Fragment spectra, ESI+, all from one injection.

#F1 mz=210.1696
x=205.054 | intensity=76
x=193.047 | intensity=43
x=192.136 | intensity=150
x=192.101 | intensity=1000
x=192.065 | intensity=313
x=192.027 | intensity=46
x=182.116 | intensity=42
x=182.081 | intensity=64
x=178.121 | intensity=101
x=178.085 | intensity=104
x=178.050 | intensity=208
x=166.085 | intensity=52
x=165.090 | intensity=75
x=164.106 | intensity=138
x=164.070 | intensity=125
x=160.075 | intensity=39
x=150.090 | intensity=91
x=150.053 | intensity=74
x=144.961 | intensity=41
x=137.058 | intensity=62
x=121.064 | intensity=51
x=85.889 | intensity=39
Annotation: Ion formula probably C9H24NO4+. This ion alone may not settle the call. Elutes at 2.0 min.

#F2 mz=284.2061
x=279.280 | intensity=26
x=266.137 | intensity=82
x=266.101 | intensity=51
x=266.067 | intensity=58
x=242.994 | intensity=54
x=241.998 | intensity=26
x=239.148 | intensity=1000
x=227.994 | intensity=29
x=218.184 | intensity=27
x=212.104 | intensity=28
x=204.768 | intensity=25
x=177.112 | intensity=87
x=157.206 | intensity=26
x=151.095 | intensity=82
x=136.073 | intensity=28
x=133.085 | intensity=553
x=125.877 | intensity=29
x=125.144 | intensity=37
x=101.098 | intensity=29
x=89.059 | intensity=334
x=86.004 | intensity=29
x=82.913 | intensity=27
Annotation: Precursor loses C2H7N to 239.148. Ion formula probably C12H30NO6+. This scan alone may not settle the call. Elutes at 1.9 min.

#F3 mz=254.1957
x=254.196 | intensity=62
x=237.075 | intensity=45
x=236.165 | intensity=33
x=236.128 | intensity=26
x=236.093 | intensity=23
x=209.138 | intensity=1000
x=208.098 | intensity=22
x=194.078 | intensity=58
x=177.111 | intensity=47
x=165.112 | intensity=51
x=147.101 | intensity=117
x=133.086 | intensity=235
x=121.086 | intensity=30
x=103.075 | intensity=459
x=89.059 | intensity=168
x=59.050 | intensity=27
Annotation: Precursor loses C2H7N to 209.138. Main product ions: 209.138 C9H21O5+, 133.086 C6H13O3+, 103.075 C5H11O2+, 89.059 C4H9O2+. C11H28NO5+; most likely C11H24O5 as [M+NH4]+. No structure assigned. Class: Organooxygen compounds. Elutes at 2.6 min.
Chance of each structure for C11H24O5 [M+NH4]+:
21% 1-[2-[2-(2-ethoxyethoxy)ethoxy]ethoxy]-2-methoxyethane, CCOCCOCCOCCOCCOC
79% none of these

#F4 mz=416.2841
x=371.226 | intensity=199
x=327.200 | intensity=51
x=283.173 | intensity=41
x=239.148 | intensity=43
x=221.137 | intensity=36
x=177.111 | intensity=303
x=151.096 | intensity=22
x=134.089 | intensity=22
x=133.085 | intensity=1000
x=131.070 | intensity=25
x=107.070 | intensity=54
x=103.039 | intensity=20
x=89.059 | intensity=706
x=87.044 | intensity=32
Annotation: Precursor loses C2H7N to 371.226. Fragments: 371.226 C16H35O9+, 177.111 C8H17O4+, 133.085 C6H13O3+, 89.059 C4H9O2+. C18H42NO9+; most likely C18H38O9 as [M+NH4]+. No structure assigned. Class: Organooxygen compounds. Elutes at 3.2 min.
Chance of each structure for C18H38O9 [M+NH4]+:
41% 3,6,9,12,15,18,21,24-octaoxahexacosan-1-ol, CCOCCOCCOCCOCCOCCOCCOCCOCCO
59% none of these

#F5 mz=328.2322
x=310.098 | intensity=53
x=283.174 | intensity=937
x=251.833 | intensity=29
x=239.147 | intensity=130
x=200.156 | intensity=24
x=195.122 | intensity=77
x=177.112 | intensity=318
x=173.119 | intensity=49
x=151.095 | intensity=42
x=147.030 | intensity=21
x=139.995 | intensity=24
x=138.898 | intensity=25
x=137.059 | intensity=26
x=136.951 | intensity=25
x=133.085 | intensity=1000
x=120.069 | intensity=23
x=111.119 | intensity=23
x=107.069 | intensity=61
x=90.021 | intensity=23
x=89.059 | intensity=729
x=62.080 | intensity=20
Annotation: Precursor loses C2H7N to 283.174. Assigned ions: 283.174 C12H27O7+, 133.085 C6H13O3+, 89.059 C4H9O2+. Tentatively CCOCCOCCOCCOCCOCCOCCO (C14H30O7, [M+NH4]+). Class: Organooxygen compounds. Elutes at 2.3 min.
Chance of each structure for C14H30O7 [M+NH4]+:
62% CCOCCOCCOCCOCCOCCOCCO
38% none of these

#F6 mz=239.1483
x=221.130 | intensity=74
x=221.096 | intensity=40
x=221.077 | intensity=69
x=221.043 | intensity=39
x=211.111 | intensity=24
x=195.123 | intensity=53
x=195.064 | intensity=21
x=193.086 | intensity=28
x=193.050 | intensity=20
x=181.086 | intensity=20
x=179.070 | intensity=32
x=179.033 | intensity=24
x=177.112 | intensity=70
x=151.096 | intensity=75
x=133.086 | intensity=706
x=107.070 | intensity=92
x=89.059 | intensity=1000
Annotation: Tentatively pentaethylene glycol, OCCOCCOCCOCCOCCO (C10H22O6, [M+H]+). Class: Organooxygen compounds. Elutes at 1.8 min.
Chance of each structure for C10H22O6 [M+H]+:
60% pentaethylene glycol, OCCOCCOCCOCCOCCO
40% none of these

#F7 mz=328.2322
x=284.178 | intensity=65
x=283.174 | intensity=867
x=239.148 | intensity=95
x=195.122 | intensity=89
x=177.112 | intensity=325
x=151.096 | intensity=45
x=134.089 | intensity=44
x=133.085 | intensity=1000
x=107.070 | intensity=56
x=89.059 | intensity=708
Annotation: Precursor loses C2H7N to 283.174. Fragment formulas: 283.174 C12H27O7+, 133.085 C6H13O3+. Tentatively CCOCCOCCOCCOCCOCCOCCO (C14H30O7, [M+NH4]+). Class: Organooxygen compounds. Elutes at 2.6 min.
Chance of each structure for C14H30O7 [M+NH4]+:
63% CCOCCOCCOCCOCCOCCOCCO
37% none of these

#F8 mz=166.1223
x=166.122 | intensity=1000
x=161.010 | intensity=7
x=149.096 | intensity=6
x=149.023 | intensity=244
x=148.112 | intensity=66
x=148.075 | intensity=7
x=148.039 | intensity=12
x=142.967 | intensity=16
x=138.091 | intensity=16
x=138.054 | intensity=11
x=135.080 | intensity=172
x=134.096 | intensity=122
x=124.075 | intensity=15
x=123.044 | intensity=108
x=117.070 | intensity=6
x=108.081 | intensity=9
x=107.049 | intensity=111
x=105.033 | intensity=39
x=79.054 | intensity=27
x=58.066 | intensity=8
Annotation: Precursor loses H2O to 148.112, CH5N to 135.080, CH4O to 134.096, C3H9N to 107.049. Main product ions: 135.080 C9H11O+, 134.096 C9H12N+. Ion formula C10H16NO+; adduct and structure open. Elutes at 1.8 min.

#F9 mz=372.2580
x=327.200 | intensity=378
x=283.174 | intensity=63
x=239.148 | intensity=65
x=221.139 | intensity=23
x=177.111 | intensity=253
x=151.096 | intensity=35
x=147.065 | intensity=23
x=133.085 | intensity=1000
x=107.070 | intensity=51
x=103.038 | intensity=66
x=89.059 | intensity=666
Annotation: Precursor loses C2H7N to 327.200. Assigned ions: 327.200 C14H31O8+, 177.111 C8H17O4+, 133.085 C6H13O3+, 89.059 C4H9O2+. C16H38NO8+; most likely C16H34O8 as [M+NH4]+. No structure assigned. Class: Organooxygen compounds. Elutes at 3.0 min.
Chance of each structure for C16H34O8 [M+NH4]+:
30% CCOCCOCCOCCOCCOCCOCCOCCO
5% CCC(O)COCCOCCOCCOCCOCCOCCO
65% none of these

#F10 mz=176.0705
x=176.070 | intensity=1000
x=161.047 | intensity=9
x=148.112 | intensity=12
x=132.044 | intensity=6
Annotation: C10H10NO2+; most likely C10H9NO2 as [M+H]+. No structure assigned. Elutes at 1.8 min.

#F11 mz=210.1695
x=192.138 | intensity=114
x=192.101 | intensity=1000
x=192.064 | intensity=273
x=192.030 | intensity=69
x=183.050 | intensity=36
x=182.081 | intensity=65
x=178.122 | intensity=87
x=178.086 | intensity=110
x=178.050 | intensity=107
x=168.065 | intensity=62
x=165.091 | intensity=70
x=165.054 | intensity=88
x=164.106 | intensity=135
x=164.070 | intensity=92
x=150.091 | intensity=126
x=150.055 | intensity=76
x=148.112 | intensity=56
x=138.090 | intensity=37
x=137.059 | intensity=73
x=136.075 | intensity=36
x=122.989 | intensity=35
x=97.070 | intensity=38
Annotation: Ion formula probably C9H24NO4+. This ion alone may not settle the call. Elutes at 1.9 min.

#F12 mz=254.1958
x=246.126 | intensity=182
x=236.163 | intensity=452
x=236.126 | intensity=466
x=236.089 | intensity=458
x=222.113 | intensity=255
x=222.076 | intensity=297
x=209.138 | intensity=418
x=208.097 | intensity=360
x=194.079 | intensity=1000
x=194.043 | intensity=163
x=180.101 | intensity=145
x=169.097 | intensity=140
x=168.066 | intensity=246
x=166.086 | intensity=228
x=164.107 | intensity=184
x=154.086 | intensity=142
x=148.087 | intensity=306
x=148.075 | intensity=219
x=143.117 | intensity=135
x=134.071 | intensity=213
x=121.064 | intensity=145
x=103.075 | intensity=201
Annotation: Precursor loses C2H7N to 209.138. Ion formula probably C11H28NO5+. This scan alone may not settle the call. Elutes at 2.6 min.

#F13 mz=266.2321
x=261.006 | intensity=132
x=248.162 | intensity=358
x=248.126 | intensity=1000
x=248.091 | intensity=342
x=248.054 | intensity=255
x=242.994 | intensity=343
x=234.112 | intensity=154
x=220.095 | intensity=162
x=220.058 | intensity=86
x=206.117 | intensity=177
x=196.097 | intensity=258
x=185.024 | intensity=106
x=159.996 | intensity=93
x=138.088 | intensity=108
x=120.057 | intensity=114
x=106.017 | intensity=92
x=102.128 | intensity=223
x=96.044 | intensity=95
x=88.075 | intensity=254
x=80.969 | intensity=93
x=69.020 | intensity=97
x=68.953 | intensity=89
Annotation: By mass alone: 102.128 C6H16N+. No confident formula. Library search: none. Elutes at 2.0 min.

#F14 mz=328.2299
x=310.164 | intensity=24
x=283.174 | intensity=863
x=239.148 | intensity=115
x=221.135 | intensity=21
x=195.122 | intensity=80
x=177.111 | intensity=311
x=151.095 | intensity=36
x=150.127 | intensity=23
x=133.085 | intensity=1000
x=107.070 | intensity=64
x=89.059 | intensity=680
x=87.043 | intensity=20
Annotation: By mass alone: 107.070 C4H11O3+, 89.059 C4H9O2+. No confident formula. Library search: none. Elutes at 2.4 min.

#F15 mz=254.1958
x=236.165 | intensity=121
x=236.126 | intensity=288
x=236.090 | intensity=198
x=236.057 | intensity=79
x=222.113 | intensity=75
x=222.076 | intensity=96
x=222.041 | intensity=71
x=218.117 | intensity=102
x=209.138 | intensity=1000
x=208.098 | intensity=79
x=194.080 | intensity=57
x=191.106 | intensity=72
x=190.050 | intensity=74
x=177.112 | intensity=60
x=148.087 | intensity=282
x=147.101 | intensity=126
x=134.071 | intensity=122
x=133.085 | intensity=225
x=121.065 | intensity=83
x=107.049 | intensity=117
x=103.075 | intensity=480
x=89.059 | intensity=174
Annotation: Precursor loses C2H7N to 209.138. Peaks explained: 209.138 C9H21O5+, 133.085 C6H13O3+, 103.075 C5H11O2+. C11H28NO5+; most likely C11H24O5 as [M+NH4]+. No structure assigned. Class: Organooxygen compounds. Elutes at 2.4 min.
Chance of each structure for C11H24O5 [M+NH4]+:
15% 1-[2-[2-(2-ethoxyethoxy)ethoxy]ethoxy]-2-methoxyethane, CCOCCOCCOCCOCCOC
85% none of these

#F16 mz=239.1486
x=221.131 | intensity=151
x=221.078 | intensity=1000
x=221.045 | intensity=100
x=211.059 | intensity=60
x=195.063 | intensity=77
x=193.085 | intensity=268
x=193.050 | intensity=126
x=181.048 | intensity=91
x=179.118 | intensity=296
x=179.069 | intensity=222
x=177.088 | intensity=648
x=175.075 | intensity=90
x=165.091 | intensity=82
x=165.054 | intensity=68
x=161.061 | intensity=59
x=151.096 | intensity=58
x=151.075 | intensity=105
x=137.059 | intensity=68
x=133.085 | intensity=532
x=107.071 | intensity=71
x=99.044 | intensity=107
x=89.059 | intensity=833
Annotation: Ion formula C10H23O6+; adduct and structure open. This scan alone may not settle the call. Elutes at 2.3 min.

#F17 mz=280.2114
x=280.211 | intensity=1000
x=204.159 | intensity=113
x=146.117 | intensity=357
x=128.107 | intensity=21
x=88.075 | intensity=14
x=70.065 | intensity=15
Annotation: Fragment formulas: 204.159 C10H22NO3+, 146.117 C7H16NO2+, 128.107 C7H14NO+, 70.065 C4H8N+. C13H30NO5+; most likely C13H29NO5 as [M+H]+. No structure assigned. Elutes at 2.2 min.

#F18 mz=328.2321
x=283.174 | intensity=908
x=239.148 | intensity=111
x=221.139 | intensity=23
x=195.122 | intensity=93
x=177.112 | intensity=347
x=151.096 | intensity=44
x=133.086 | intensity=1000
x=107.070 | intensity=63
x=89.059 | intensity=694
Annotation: Precursor loses C2H7N to 283.174. Assigned ions: 283.174 C12H27O7+, 133.086 C6H13O3+, 89.059 C4H9O2+. Tentatively CCOCCOCCOCCOCCOCCOCCO (C14H30O7, [M+NH4]+). Class: Organooxygen compounds. Elutes at 2.4 min.
Chance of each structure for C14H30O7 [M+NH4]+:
63% CCOCCOCCOCCOCCOCCOCCO
37% none of these

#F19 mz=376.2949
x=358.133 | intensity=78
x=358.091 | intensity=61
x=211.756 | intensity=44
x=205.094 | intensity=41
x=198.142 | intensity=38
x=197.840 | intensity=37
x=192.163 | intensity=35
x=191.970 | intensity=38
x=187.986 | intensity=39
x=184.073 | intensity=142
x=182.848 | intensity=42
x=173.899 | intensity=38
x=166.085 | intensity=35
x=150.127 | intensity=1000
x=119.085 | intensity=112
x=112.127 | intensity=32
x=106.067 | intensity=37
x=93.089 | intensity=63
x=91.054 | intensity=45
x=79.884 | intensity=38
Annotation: Ion formula probably C22H38N3O2+. This scan alone may not settle the call. Elutes at 2.6 min.

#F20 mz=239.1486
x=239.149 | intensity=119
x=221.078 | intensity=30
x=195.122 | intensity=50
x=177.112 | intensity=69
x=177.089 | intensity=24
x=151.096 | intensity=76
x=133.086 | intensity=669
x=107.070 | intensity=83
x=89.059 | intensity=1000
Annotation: Main product ions: 151.096 C6H15O4+, 133.086 C6H13O3+, 107.070 C4H11O3+, 89.059 C4H9O2+. Tentatively pentaethylene glycol, OCCOCCOCCOCCOCCO (C10H22O6, [M+H]+). Class: Organooxygen compounds. Elutes at 2.2 min.
Chance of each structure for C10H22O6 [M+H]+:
61% pentaethylene glycol, OCCOCCOCCOCCOCCO
39% none of these

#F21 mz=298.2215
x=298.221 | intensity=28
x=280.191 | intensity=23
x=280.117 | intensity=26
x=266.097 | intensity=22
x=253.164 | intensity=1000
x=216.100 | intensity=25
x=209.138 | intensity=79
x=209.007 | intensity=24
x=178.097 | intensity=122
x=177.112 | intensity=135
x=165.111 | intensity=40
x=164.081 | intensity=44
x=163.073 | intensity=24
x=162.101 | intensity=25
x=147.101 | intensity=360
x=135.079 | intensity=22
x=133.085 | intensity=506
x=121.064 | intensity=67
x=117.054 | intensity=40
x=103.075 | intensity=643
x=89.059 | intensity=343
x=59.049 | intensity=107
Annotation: Precursor loses C2H7N to 253.164. Assigned ions: 253.164 C11H25O6+, 133.085 C6H13O3+, 103.075 C5H11O2+. C13H32NO6+; most likely C13H28O6 as [M+NH4]+. No structure assigned. Class: Organooxygen compounds. Elutes at 2.9 min.

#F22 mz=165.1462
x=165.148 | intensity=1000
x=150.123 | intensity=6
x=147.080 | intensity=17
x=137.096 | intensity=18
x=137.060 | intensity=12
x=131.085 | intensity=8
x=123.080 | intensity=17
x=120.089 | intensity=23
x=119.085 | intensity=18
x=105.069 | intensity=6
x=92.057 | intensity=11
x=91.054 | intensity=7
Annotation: Precursor loses C2H7N to 120.089. Ion formula C11H18N+; adduct and structure open. The selected precursor is its M+1 isotope peak. Elutes at 2.9 min.

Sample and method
Source given for the study: environmental samples
Acquired on: LTQ Orbitrap Elite
Sample metadata: material: sea spray aerosol on filter
Dataset: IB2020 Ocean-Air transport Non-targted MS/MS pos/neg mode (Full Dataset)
